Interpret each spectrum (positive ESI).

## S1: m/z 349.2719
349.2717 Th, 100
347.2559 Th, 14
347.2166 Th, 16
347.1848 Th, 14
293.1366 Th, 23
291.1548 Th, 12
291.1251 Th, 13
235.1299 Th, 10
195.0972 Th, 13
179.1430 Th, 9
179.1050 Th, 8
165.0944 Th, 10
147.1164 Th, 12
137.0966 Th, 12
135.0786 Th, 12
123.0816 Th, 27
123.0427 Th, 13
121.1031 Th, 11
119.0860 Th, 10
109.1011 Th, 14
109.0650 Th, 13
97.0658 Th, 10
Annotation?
C20H38NaO3+; most likely C20H38O3 as [M+Na]+. No structure assigned. Another ion of the same compound would help confirm this. Confidence 0.78. Retention 538 s.
Fragment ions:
- 97.0658 C6H9O+
- 109.0650 C7H9O+
- 109.1011 C8H13+
- 119.0860 C9H11+
- 135.0786 C7H12NaO+
- 147.1164 C11H15+
- 179.1050 C9H16NaO2+
- 179.1430 C12H19O+
- 349.2717 C20H38NaO3+ precursor

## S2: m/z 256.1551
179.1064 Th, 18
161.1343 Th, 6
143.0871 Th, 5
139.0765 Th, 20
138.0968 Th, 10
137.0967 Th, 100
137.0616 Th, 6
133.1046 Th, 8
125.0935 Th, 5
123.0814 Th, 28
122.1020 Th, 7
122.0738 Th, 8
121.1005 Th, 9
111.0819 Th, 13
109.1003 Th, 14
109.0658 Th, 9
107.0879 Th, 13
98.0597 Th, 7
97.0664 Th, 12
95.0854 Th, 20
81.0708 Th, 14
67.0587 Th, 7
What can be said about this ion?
Ranked ion formulas (unconfirmed): C13H22NO4+ (49% of fragment height). Fragments with one fitting formula: 139.0765 C8H11O2+, 109.0658 C7H9O+, 95.0854 C7H11+, 81.0708 C6H9+. Retention 560 s.

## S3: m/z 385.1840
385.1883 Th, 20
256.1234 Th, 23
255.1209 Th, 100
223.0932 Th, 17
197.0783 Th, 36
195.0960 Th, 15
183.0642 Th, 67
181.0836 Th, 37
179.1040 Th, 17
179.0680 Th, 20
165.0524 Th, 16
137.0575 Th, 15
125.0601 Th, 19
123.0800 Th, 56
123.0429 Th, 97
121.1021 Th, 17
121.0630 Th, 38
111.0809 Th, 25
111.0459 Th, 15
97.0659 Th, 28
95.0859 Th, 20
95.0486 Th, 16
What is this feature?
Fragments with one fitting formula: 125.0601 C7H9O2+, 111.0809 C7H11O+, 97.0659 C6H9O+, 95.0859 C7H11+. Retention 564 s.

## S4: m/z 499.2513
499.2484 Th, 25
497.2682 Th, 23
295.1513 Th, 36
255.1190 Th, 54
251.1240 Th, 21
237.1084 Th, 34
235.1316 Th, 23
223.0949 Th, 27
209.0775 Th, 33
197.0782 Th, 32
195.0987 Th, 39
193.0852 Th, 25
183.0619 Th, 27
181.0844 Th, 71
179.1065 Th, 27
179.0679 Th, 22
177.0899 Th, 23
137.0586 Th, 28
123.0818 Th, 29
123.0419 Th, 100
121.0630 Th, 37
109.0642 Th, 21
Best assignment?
Ion formula probably C23H40NaO10+. Confidence 0.56. Retention 576 s.
Fragment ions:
- 109.0642 C7H9O+
- 121.0630 C6H10NaO+
- 177.0899 C9H14NaO2+
- 179.0679 C8H12NaO3+
- 179.1065 C11H15O2+
- 193.0852 C9H14NaO3+
- 223.0949 C10H16NaO4+
- 235.1316 C12H20NaO3+
- 499.2484 C23H40NaO10+ precursor

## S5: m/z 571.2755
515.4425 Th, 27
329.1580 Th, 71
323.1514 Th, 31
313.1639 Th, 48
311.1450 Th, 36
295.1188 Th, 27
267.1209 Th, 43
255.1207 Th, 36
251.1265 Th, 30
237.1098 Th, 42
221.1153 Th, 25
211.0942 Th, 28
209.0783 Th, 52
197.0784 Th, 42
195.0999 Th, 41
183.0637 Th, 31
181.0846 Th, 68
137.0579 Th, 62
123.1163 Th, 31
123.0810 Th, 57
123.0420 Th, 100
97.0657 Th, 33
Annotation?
Ranked ion formulas (unconfirmed): C26H44NaO12+ (92% of fragment height). Fragments with one fitting formula: 97.0657 C6H9O+. Retention 581 s.

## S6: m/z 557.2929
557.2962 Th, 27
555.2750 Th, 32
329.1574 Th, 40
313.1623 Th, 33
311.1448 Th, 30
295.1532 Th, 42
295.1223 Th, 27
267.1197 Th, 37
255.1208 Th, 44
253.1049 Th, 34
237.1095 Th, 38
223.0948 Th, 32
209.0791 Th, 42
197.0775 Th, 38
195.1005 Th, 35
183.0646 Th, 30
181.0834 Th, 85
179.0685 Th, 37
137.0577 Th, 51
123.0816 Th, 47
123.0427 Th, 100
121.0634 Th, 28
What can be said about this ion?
Not annotated. Retention 586 s.

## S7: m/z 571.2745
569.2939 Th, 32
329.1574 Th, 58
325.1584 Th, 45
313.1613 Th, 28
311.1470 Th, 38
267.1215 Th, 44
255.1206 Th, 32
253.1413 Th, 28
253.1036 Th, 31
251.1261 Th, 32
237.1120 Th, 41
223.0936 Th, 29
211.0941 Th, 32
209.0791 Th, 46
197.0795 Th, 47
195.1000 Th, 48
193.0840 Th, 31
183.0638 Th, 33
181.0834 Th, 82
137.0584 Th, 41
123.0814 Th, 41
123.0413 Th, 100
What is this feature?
No confident match or formula. Retention 588 s.

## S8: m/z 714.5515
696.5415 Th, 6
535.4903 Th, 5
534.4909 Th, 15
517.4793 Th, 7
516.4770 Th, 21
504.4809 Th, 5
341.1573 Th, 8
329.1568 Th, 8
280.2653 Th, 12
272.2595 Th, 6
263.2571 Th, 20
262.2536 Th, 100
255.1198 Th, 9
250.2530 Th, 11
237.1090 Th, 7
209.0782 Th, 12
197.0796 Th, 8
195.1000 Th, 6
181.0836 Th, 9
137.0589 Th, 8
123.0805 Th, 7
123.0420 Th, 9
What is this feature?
Likely the lipid HexCer 34:2;O3 (C40H75NO9, [M+H]+). Confidence 0.78. Retention 590 s.
Fragment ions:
- 250.2530 C17H32N+
- 262.2536 C18H32N+
- 272.2595 C16H34NO2+
- 280.2653 C18H34NO+
- 504.4809 C33H62NO2+
- 534.4909 C34H64NO3+
- 535.4903 C38H63O+
- 696.5415 C40H74NO8+

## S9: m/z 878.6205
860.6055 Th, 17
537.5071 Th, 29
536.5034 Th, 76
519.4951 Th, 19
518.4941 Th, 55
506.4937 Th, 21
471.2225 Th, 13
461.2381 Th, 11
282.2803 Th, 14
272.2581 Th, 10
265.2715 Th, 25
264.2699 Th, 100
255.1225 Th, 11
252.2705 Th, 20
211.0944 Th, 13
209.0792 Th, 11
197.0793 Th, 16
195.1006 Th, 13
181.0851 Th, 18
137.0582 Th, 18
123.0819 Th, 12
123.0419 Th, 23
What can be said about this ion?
Tentatively the lipid Hex2Cer 34:1;O3 (C46H87NO14, [M+H]+). Confidence 0.80. Retention 590 s.
Fragment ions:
- 252.2705 C17H34N+
- 264.2699 C18H34N+
- 282.2803 C18H36NO+
- 461.2381 C22H37O10+
- 471.2225 C23H35O10+
- 506.4937 C33H64NO2+
- 518.4941 C34H64NO2+
- 536.5034 C34H66NO3+

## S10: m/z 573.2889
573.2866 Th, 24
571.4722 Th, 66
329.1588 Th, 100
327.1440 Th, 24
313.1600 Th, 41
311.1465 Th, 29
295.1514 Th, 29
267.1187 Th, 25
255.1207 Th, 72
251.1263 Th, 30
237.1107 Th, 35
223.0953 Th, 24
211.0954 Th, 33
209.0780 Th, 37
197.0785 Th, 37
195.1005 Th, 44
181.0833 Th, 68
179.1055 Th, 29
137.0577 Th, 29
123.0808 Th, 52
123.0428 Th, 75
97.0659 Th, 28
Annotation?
Fragments with one fitting formula: 97.0659 C6H9O+. Retention 594 s.

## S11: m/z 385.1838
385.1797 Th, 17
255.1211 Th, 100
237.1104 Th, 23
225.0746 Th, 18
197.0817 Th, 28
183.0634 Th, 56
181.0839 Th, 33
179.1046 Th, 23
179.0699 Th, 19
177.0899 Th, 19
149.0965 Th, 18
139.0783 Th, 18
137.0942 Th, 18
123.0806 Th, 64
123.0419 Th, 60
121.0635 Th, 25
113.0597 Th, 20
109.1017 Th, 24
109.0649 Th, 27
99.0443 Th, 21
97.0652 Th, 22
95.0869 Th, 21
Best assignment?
Ranked ion formulas (unconfirmed): C17H30NaO8+ (88% of fragment height). Fragments with one fitting formula: 149.0965 C10H13O+, 109.1017 C8H13+, 99.0443 C5H7O2+, 97.0652 C6H9O+. Retention 597 s.

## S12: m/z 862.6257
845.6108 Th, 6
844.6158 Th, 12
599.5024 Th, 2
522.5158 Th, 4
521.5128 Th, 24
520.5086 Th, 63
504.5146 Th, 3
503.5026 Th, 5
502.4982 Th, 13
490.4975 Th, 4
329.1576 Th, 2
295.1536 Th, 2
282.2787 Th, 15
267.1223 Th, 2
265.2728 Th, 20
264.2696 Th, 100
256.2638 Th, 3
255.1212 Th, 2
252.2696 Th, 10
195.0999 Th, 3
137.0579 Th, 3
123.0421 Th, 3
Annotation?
Ion formula probably C46H88NO13+. The call may need more than this one scan. Confidence 0.62. Retention 599 s.
Fragment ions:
- 252.2696 C17H34N+
- 264.2696 C18H34N+
- 502.4982 C34H64NO+
- 520.5086 C34H66NO2+
- 844.6158 C46H86NO12+

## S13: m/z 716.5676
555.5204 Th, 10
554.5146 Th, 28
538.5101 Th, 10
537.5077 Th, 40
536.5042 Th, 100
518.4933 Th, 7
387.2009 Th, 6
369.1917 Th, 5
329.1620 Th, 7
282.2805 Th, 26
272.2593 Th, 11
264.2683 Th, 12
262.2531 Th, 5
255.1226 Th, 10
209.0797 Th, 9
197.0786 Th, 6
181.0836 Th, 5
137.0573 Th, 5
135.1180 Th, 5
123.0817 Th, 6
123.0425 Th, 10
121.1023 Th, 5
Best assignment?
Tentatively the lipid HexCer 34:1;O3 (C40H77NO9, [M+H]+). Confidence 0.53. Retention 600 s.
Fragment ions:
- 135.1180 C10H15+
- 262.2531 C18H32N+
- 272.2593 C16H34NO2+
- 282.2805 C18H36NO+
- 329.1620 C16H25O7+
- 369.1917 C19H29O7+
- 518.4933 C34H64NO2+
- 536.5042 C34H66NO3+
- 554.5146 C34H68NO4+

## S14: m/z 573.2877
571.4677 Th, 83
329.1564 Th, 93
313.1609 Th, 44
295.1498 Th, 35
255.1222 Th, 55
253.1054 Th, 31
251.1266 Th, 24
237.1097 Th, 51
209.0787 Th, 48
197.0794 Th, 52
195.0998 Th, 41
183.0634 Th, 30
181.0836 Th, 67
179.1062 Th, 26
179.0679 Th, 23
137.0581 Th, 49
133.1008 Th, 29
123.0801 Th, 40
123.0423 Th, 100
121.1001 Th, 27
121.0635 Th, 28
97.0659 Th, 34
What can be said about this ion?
No annotation. Retention 602 s.

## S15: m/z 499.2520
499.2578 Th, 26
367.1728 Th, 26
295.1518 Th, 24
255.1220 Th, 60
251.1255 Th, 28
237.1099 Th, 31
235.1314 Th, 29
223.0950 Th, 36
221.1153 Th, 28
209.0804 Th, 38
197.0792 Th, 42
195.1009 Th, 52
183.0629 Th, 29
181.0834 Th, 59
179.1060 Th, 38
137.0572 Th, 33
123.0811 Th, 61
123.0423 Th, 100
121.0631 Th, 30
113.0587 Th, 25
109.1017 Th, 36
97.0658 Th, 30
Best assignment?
Ion formula probably C23H40NaO10+. Confidence 0.56. Retention 608 s.
Fragment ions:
- 97.0658 C6H9O+
- 109.1017 C8H13+
- 113.0587 C4H10NaO2+
- 121.0631 C6H10NaO+
- 183.0629 C7H12NaO4+
- 221.1153 C11H18NaO3+
- 223.0950 C10H16NaO4+
- 235.1314 C12H20NaO3+
- 251.1255 C12H20NaO4+
- 295.1518 C14H24NaO5+
- 367.1728 C17H28NaO7+
- 499.2578 C23H40NaO10+ precursor

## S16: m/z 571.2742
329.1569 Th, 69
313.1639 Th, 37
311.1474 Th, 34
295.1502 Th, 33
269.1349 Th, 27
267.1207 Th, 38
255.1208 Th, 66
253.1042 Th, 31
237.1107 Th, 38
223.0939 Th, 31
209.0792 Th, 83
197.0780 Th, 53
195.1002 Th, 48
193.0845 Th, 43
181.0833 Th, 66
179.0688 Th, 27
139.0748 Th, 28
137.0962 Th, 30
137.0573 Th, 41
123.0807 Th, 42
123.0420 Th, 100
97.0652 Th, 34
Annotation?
Fragments with one fitting formula: 97.0652 C6H9O+. Retention 608 s.

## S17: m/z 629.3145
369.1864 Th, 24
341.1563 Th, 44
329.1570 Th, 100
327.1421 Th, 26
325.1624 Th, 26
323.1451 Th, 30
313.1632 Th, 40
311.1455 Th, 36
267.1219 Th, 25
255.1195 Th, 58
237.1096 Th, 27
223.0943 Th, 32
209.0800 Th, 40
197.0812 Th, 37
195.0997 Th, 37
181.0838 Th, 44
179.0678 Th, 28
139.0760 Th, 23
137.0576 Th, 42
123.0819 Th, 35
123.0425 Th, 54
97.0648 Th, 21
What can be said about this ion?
No annotation. Retention 609 s.

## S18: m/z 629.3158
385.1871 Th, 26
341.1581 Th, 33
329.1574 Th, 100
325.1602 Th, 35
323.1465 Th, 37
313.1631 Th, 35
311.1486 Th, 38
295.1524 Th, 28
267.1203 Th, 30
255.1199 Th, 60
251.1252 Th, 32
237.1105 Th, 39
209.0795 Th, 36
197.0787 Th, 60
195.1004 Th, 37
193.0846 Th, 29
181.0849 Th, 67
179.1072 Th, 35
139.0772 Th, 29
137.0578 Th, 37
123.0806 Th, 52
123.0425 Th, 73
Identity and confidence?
No annotation. Retention 611 s.

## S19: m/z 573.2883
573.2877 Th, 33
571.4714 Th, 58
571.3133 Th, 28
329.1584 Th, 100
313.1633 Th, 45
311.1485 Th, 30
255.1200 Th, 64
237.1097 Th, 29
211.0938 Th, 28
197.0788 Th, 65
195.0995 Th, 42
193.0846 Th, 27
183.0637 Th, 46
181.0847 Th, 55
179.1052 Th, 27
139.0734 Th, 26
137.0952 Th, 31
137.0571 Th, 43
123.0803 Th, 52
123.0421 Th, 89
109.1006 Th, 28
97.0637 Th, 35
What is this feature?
No confident match or formula. Retention 612 s.

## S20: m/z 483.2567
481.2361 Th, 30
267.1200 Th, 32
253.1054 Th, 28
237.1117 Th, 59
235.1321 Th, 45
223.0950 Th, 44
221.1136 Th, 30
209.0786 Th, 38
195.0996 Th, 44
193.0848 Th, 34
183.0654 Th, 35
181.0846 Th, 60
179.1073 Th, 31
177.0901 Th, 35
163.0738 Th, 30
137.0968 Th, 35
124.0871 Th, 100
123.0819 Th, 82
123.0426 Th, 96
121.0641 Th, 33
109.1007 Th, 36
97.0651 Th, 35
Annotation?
Fragments with one fitting formula: 124.0871 C6H10N3+, 97.0651 C6H9O+. Retention 617 s.

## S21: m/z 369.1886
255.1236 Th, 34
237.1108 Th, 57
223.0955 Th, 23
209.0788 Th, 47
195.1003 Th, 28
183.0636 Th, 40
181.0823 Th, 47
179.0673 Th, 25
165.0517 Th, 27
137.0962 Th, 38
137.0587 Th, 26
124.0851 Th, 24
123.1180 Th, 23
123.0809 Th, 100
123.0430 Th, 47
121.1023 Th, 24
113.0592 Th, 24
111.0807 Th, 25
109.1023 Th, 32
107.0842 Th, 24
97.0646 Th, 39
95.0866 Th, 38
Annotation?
Ion formula probably C17H30NaO7+. Another ion of the same compound would help confirm this. Confidence 0.79. Retention 619 s.
Fragment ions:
- 95.0866 C7H11+
- 97.0646 C6H9O+
- 109.1023 C8H13+
- 111.0807 C7H11O+
- 113.0592 C6H9O2+
- 123.1180 C9H15+
- 183.0636 C7H12NaO4+
- 223.0955 C10H16NaO4+

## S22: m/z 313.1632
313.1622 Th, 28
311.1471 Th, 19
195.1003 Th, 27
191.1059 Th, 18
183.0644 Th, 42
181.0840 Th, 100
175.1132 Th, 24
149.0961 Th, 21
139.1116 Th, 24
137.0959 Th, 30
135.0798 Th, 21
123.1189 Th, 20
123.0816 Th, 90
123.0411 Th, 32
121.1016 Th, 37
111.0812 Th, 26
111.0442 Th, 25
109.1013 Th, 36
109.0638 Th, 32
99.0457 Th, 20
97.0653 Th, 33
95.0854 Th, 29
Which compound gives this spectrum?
Ion formula probably C16H25O6+. The call may need more than this one scan. Retention 624 s.

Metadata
Source given for the study: Homo sapiens
MS platform: maXis
Method: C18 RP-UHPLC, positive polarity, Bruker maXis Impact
Extract: ethanol
Project: CIAO C18-LC-MS/MS Positive Polarity
Tags: fecal, plasma, food
Accession: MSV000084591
